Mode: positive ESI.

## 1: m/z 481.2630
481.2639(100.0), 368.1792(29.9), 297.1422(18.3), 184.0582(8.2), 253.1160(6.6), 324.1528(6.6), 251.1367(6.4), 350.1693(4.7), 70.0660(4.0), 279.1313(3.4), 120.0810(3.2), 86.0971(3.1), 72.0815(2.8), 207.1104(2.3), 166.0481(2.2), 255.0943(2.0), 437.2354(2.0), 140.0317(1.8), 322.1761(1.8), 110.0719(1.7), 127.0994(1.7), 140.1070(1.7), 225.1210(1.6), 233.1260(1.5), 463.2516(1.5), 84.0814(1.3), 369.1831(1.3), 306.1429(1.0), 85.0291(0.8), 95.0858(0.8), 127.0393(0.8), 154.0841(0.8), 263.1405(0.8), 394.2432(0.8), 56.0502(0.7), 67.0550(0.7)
By mass alone: 140.1070 C8H14NO+, 120.0810 C8H10N+, 110.0719 C5H8N3+, 86.0971 C5H12N+. Collision energy 27.5.

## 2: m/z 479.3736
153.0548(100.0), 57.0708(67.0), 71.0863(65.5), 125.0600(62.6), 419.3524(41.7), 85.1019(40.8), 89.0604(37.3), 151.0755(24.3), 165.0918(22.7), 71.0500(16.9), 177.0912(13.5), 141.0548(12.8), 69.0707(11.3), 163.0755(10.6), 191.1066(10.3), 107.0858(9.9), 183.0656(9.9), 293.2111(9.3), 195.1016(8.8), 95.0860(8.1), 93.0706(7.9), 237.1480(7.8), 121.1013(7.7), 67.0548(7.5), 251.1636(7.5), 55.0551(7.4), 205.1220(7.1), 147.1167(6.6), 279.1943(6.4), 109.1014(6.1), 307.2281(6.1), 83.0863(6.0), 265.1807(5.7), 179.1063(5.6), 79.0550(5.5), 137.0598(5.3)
Best ion formula, uncertain: C29H51O5+. Collision energy 27.5.
Annotated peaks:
  55.0551: C4H7+
  57.0708: C4H9+
  67.0548: C5H7+
  69.0707: C5H9+
  71.0500: C4H7O+
  71.0863: C5H11+
  79.0550: C6H7+
  83.0863: C6H11+
  85.1019: C6H13+
  93.0706: C7H9+
  95.0860: C7H11+
  107.0858: C8H11+
  109.1014: C8H13+
  121.1013: C9H13+
  125.0600: C7H9O2+
  137.0598: C8H9O2+
  141.0548: C7H9O3+
  147.1167: C11H15+
  151.0755: C9H11O2+
  153.0548: C8H9O3+
  163.0755: C10H11O2+
  165.0918: C10H13O2+
  177.0912: C11H13O2+
  179.1063: C11H15O2+
  183.0656: C9H11O4+
  191.1066: C12H15O2+
  195.1016: C11H15O3+
  205.1220: C13H17O2+
  265.1807: C16H25O3+
  293.2111: C18H29O3+
  307.2281: C19H31O3+
  419.3524: C27H47O3+ loss of C2H4O2

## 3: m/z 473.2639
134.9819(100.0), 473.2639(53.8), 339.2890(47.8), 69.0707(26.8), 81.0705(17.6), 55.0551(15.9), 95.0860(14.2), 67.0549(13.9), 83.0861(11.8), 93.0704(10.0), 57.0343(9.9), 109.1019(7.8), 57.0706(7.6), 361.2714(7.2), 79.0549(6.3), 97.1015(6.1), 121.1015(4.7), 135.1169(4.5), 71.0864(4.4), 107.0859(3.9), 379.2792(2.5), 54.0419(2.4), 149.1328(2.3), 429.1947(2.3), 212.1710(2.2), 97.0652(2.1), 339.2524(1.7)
Tentatively CCCCCCCCC=CCCCCCCCC(=O)OCC(O)COP(=O)(O)OC or a related isomer (C22H43O7P, [M+Na]+). Likely class: Glycerophospholipids. Collision energy 27.5.
Annotated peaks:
  55.0551: C4H7+
  57.0343: C3H5O+
  57.0706: C4H9+
  67.0549: C5H7+
  69.0707: C5H9+
  71.0864: C5H11+
  79.0549: C6H7+
  81.0705: C6H9+
  83.0861: C6H11+
  93.0704: C7H9+
  95.0860: C7H11+
  97.1015: C7H13+
  109.1019: C8H13+
  121.1015: C9H13+
  134.9819: CH5NaO4P+
  135.1169: C10H15+
  339.2890: C21H39O3+
  361.2714: C21H38NaO3+
  473.2639: C22H43NaO7P+ (precursor)
Ranked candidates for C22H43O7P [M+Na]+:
  CCCCCCCCC=CCCCCCCCC(=O)OCC(O)COP(=O)(O)OC, p=50%
  CCCCCCCCC=CCCCCCCCC(=O)OC(CO)COP(=O)(O)OC, p=8%
  something else, p=42%

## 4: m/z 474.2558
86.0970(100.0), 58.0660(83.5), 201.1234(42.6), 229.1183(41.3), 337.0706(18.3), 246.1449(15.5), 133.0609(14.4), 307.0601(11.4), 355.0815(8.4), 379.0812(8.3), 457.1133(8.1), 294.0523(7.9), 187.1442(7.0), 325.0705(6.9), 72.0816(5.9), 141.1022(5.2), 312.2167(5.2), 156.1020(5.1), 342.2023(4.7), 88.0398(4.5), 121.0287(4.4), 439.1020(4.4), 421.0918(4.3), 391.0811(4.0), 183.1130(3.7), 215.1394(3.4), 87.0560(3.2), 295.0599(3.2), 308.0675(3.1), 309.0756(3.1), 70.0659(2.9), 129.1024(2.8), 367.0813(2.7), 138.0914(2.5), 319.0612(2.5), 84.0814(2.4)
Best ion formula, uncertain: C20H36N5O8+. Collision energy 27.5.
Annotated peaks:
  58.0660: C3H8N+
  72.0816: C4H10N+
  86.0970: C5H12N+
  88.0398: C3H6NO2+
  121.0287: C7H5O2+
  133.0609: C4H9N2O3+
  141.1022: C7H13N2O+
  156.1020: C8H14NO2+
  187.1442: C9H19N2O2+
  201.1234: C9H17N2O3+
  229.1183: C10H17N2O4+
  246.1449: C10H20N3O4+
  342.2023: C16H28N3O5+

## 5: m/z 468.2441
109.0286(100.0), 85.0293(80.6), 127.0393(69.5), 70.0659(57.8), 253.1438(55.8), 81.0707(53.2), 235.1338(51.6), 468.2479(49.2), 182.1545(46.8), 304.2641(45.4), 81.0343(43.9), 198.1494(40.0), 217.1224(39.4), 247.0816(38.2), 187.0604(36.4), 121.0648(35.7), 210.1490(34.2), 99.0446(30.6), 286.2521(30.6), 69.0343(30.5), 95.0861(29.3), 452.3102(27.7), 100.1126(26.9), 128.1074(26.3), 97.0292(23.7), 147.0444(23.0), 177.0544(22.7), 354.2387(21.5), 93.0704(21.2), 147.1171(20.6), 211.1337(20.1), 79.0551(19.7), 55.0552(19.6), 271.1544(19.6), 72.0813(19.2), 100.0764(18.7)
Best ion formula, uncertain: C20H38NO11+. Collision energy 27.5.
Annotated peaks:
  55.0552: C4H7+
  69.0343: C4H5O+
  79.0551: C6H7+
  81.0343: C5H5O+
  81.0707: C6H9+
  85.0293: C4H5O2+
  93.0704: C7H9+
  95.0861: C7H11+
  97.0292: C5H5O2+
  99.0446: C5H7O2+
  109.0286: C6H5O2+
  121.0648: C8H9O+
  127.0393: C6H7O3+
  147.0444: C9H7O2+
  147.1171: C11H15+
  177.0544: C10H9O3+
  182.1545: C11H20NO+
  187.0604: C8H11O5+
  198.1494: C11H20NO2+
  210.1490: C12H20NO2+
  211.1337: C12H19O3+
  217.1224: C14H17O2+
  235.1338: C14H19O3+
  247.0816: C10H15O7+
  253.1438: C14H21O4+
  271.1544: C14H23O5+
  468.2479: C20H38NO11+ (precursor)

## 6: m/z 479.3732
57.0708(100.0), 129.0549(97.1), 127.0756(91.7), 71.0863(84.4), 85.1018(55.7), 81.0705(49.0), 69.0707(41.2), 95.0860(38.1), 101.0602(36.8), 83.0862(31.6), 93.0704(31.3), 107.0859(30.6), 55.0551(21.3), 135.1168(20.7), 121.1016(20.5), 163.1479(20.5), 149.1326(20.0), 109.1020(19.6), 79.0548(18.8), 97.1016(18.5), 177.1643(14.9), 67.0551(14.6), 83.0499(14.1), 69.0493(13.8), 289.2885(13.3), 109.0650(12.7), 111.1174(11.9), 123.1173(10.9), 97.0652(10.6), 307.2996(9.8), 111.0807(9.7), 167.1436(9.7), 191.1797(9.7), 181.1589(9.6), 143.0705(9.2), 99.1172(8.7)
By mass alone: 167.1436 C11H19O+, 149.1326 C11H17+, 143.0705 C7H11O3+, 135.1168 C10H15+, 129.0549 C6H9O3+, 127.0756 C7H11O2+, 123.1173 C9H15+, 121.1016 C9H13+, 111.1174 C8H15+, 111.0807 C7H11O+, 109.0650 C7H9O+, 107.0859 C8H11+, 101.0602 C5H9O2+, 99.1172 C7H15+, 97.1016 C7H13+, 97.0652 C6H9O+, 95.0860 C7H11+, 93.0704 C7H9+, 85.1018 C6H13+, 83.0862 C6H11+, 81.0705 C6H9+, 79.0548 C6H7+. Collision energy 27.5.

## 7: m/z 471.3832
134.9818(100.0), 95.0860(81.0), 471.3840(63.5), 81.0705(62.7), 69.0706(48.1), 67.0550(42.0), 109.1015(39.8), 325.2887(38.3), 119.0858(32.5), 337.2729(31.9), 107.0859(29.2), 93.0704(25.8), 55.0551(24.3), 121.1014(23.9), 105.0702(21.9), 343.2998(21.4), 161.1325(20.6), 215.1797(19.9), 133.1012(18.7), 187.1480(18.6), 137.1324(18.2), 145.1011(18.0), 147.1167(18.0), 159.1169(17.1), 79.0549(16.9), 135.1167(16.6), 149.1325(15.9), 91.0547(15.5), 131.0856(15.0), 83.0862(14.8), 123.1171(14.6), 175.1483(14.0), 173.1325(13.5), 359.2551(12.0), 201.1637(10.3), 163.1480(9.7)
C31H51O3+; most likely C31H50O3 as [M+H]+. No structure assigned. Collision energy 27.5.
Annotated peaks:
  55.0551: C4H7+
  67.0550: C5H7+
  69.0706: C5H9+
  79.0549: C6H7+
  81.0705: C6H9+
  83.0862: C6H11+
  91.0547: C7H7+
  93.0704: C7H9+
  95.0860: C7H11+
  105.0702: C8H9+
  107.0859: C8H11+
  109.1015: C8H13+
  119.0858: C9H11+
  121.1014: C9H13+
  123.1171: C9H15+
  131.0856: C10H11+
  133.1012: C10H13+
  135.1167: C10H15+
  137.1324: C10H17+
  145.1011: C11H13+
  147.1167: C11H15+
  149.1325: C11H17+
  159.1169: C12H15+
  161.1325: C12H17+
  163.1480: C12H19+
  173.1325: C13H17+
  175.1483: C13H19+
  187.1480: C14H19+
  201.1637: C15H21+
  215.1797: C16H23+
  325.2887: C24H37+
  343.2998: C24H39O+
  471.3840: C31H51O3+ (precursor)

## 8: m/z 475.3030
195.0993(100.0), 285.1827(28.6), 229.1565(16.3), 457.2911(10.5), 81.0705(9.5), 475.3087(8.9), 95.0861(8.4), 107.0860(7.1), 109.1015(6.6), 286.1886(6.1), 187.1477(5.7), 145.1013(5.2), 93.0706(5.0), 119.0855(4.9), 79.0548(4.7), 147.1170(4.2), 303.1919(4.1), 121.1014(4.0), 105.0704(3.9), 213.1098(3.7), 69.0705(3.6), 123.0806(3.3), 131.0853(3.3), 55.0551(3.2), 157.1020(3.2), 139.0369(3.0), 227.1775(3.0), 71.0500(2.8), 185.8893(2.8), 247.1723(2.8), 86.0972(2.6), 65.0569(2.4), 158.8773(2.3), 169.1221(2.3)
Ranked ion formulas (unconfirmed): C26H44NaO6+, score 0.43. By mass alone: 145.1013 C11H13+, 109.1015 C8H13+, 107.0860 C8H11+, 95.0861 C7H11+, 81.0705 C6H9+. Collision energy 27.5.

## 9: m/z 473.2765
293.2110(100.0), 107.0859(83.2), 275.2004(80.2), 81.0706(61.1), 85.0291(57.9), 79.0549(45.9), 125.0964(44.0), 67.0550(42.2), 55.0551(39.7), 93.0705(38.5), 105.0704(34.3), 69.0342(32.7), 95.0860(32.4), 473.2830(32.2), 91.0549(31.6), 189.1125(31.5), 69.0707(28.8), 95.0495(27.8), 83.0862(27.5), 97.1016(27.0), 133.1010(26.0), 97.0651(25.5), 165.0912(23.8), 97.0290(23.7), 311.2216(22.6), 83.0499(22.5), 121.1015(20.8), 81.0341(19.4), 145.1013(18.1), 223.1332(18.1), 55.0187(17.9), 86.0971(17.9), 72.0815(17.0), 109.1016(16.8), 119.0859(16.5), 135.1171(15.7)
By mass alone: 145.1013 C11H13+, 135.1171 C10H15+, 133.1010 C10H13+, 125.0964 C8H13O+, 121.1015 C9H13+, 119.0859 C9H11+, 109.1016 C8H13+, 107.0859 C8H11+, 105.0704 C8H9+, 97.1016 C7H13+, 97.0651 C6H9O+, 97.0290 C5H5O2+, 95.0860 C7H11+, 95.0495 C6H7O+, 93.0705 C7H9+, 91.0549 C7H7+, 86.0971 C5H12N+, 85.0291 C4H5O2+, 83.0862 C6H11+, 81.0706 C6H9+, 81.0341 C5H5O+, 79.0549 C6H7+. Often a marker: 91.0549 (benzyl or tropylium), 86.0971 (leucine or isoleucine immonium); isomers are possible. Collision energy 27.5.

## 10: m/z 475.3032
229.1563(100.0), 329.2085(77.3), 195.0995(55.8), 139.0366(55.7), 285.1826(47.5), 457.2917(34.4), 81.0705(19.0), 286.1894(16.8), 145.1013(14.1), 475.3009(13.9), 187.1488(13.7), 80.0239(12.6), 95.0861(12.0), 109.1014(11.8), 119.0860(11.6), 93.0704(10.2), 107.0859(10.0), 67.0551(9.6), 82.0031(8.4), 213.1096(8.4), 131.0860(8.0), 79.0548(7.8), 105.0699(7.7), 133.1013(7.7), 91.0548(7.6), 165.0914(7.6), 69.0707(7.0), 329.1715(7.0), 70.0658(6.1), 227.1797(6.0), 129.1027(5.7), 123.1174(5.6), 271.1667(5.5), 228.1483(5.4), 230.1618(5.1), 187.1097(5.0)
Ranked ion formulas (unconfirmed): C26H44NaO6+, score 0.64. The first would be C26H44O6 as [M+Na]+. Assuming C26H44NaO6+: peaks explained: 329.2085 C19H30NaO3+, 285.1826 C17H26NaO2+, 271.1667 C16H24NaO2+, 229.1563 C14H22NaO+, 227.1797 C17H23+, 213.1096 C9H18NaO4+, 195.0995 C9H16NaO3+, 187.1488 C14H19+, 187.1097 C11H16NaO+, 165.0914 C10H13O2+, 145.1013 C11H13+, 139.0366 C5H8NaO3+, 133.1013 C10H13+, 131.0860 C10H11+, 123.1174 C9H15+, 119.0860 C9H11+, 109.1014 C8H13+, 107.0859 C8H11+, 105.0699 C8H9+, 95.0861 C7H11+, 93.0704 C7H9+, 91.0548 C7H7+, 81.0705 C6H9+, 79.0548 C6H7+, 69.0707 C5H9+, 67.0551 C5H7+. Collision energy 27.5.

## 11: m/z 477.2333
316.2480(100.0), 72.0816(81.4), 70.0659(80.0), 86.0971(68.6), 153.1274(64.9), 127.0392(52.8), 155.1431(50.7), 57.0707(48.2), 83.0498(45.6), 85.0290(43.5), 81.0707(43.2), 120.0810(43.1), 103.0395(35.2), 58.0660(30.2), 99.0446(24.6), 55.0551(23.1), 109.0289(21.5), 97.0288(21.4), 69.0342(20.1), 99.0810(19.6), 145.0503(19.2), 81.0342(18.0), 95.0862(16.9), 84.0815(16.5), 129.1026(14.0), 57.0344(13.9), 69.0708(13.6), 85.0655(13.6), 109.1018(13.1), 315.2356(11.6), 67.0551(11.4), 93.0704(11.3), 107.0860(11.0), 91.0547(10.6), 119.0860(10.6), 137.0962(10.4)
Precursor loses C12H20O10 to 153.1274. By mass alone: 155.1431 C10H19O+, 153.1274 C10H17O+, 145.0503 C6H9O4+, 137.0962 C9H13O+, 129.1026 C6H13N2O+, 127.0392 C6H7O3+, 120.0810 C8H10N+, 119.0860 C9H11+, 109.1018 C8H13+, 109.0289 C6H5O2+, 107.0860 C8H11+, 103.0395 C4H7O3+, 99.0810 C6H11O+, 99.0446 C5H7O2+, 97.0288 C5H5O2+, 95.0862 C7H11+, 93.0704 C7H9+, 91.0547 C7H7+, 86.0971 C5H12N+, 85.0290 C4H5O2+, 83.0498 C5H7O+, 69.0342 C4H5O+. Often a marker: 120.0810 (phenylalanine immonium), 86.0971 (leucine or isoleucine immonium); isomers are possible. Collision energy 27.5.

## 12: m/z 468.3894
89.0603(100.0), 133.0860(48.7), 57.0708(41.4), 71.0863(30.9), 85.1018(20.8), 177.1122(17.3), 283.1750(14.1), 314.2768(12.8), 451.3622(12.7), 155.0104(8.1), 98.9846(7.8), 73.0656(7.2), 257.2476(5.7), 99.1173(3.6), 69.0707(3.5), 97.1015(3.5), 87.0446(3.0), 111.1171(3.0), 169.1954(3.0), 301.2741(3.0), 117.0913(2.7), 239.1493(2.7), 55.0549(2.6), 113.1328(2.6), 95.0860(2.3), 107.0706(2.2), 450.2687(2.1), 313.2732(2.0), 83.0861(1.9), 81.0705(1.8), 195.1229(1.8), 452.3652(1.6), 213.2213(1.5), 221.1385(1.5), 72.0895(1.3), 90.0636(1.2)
Tentatively Hexaethylene glycol monododecyl ether, CCCCCCCCCCCCOCCOCCOCCOCCOCCOCCO or a related isomer (C24H50O7, [M+NH4]+). Collision energy 27.5.
Annotated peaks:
  57.0708: C4H9+
  71.0863: C5H11+
  73.0656: C4H9O+
  85.1018: C6H13+
  257.2476: C16H33O2+
  283.1750: C12H27O7+
Ranked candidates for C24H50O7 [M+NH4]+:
  Hexaethylene glycol monododecyl ether, CCCCCCCCCCCCOCCOCCOCCOCCOCCOCCO, p=56%
  something else, p=44%

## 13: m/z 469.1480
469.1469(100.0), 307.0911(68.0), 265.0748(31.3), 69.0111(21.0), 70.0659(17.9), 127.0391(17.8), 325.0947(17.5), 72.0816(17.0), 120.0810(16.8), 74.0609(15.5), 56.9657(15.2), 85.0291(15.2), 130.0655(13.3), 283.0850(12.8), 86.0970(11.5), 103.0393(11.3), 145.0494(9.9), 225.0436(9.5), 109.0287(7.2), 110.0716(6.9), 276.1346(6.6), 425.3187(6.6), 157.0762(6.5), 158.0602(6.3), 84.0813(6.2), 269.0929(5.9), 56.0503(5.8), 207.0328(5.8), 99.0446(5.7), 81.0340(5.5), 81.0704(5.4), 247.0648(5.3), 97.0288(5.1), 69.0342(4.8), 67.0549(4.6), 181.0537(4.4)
By mass alone: 157.0762 C10H9N2+, 130.0655 C9H8N+, 127.0391 C6H7O3+, 120.0810 C8H10N+, 110.0716 C5H8N3+, 109.0287 C6H5O2+, 103.0393 C4H7O3+, 99.0446 C5H7O2+, 97.0288 C5H5O2+, 86.0970 C5H12N+, 85.0291 C4H5O2+, 84.0813 C5H10N+, 81.0704 C6H9+, 81.0340 C5H5O+. Often a marker: 130.0655 (indole methylene), 120.0810 (phenylalanine immonium), 86.0970 (leucine or isoleucine immonium); isomers are possible. Collision energy 27.5.

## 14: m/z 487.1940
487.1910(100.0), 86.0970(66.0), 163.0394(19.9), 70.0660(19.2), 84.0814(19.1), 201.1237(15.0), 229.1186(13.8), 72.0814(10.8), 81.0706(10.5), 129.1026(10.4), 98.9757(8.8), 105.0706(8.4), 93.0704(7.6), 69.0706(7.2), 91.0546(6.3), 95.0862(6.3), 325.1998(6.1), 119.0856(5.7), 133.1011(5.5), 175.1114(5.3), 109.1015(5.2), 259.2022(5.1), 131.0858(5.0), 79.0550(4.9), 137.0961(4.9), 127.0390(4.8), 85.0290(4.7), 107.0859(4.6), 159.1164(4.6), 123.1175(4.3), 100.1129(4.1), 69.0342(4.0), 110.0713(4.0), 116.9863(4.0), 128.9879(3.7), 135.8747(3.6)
By mass alone: 137.0961 C9H13O+, 133.1011 C10H13+, 131.0858 C10H11+, 129.1026 C6H13N2O+, 127.0390 C6H7O3+, 123.1175 C9H15+, 119.0856 C9H11+, 110.0713 C5H8N3+, 109.1015 C8H13+, 107.0859 C8H11+, 95.0862 C7H11+, 93.0704 C7H9+, 91.0546 C7H7+, 86.0970 C5H12N+, 85.0290 C4H5O2+, 84.0814 C5H10N+, 81.0706 C6H9+, 72.0814 C4H10N+. Often a marker: 86.0970 (leucine or isoleucine immonium), 84.0814 (lysine or pipecolate immonium); isomers are possible. Collision energy 27.5.

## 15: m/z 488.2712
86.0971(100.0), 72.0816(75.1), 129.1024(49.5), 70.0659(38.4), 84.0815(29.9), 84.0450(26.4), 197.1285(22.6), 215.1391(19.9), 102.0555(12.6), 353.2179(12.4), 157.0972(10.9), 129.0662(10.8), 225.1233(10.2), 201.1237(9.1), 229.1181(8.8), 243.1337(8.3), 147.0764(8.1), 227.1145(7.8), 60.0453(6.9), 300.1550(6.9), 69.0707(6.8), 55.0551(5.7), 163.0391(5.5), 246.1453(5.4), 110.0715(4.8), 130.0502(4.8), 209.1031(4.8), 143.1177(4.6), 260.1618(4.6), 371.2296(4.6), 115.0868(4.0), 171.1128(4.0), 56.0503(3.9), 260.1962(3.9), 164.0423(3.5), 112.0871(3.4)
Best ion formula, uncertain: C21H38N5O8+. Collision energy 27.5.
Annotated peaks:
  55.0551: C4H7+
  60.0453: C2H6NO+
  69.0707: C5H9+
  70.0659: C4H8N+
  72.0816: C4H10N+
  84.0450: C4H6NO+
  84.0815: C5H10N+
  86.0971: C5H12N+
  102.0555: C4H8NO2+
  110.0715: C5H8N3+
  115.0868: C5H11N2O+
  129.0662: C5H9N2O2+
  129.1024: C6H13N2O+
  130.0502: C5H8NO3+
  143.1177: C7H15N2O+
  147.0764: C5H11N2O3+
  157.0972: C7H13N2O2+
  163.0391: C9H7O3+
  171.1128: C8H15N2O2+
  197.1285: C10H17N2O2+
  201.1237: C9H17N2O3+
  215.1391: C10H19N2O3+
  225.1233: C11H17N2O3+
  227.1145: C9H15N4O3+
  229.1181: C10H17N2O4+
  243.1337: C11H19N2O4+
  246.1453: C10H20N3O4+
  260.1618: C11H22N3O4+
  353.2179: C16H33O8+
  371.2296: C17H31N4O5+

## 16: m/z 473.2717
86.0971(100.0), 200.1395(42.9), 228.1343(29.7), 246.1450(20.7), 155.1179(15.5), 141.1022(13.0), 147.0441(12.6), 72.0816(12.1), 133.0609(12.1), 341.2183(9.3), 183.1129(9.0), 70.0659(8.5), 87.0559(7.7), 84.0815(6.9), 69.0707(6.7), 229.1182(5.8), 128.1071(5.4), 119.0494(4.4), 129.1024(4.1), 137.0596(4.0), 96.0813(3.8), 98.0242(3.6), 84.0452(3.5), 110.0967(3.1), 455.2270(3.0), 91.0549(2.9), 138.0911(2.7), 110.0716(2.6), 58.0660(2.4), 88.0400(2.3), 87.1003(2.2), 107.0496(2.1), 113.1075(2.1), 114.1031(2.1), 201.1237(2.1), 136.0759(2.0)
Tentatively CCC(C)C(NC(=O)C(CC(C)C)NC(=O)C(N)CC(N)=O)C(=O)NC(CC(N)=O)C(=O)O or a related isomer (C20H36N6O7, [M+H]+). Collision energy 27.5.
Annotated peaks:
  69.0707: C5H9+
  70.0659: C4H8N+
  72.0816: C4H10N+
  84.0815: C5H10N+
  86.0971: C5H12N+
  87.0559: C3H7N2O+
  119.0494: C8H7O+
  128.1071: C7H14NO+
  129.1024: C6H13N2O+
  133.0609: C4H9N2O3+
  137.0596: C8H9O2+
  141.1022: C7H13N2O+
  147.0441: C9H7O2+
  155.1179: C8H15N2O+
  183.1129: C9H15N2O2+
  200.1395: C9H18N3O2+
  228.1343: C10H18N3O3+
  229.1182: C10H17N2O4+
  246.1450: C10H20N3O4+
  341.2183: C16H29N4O4+
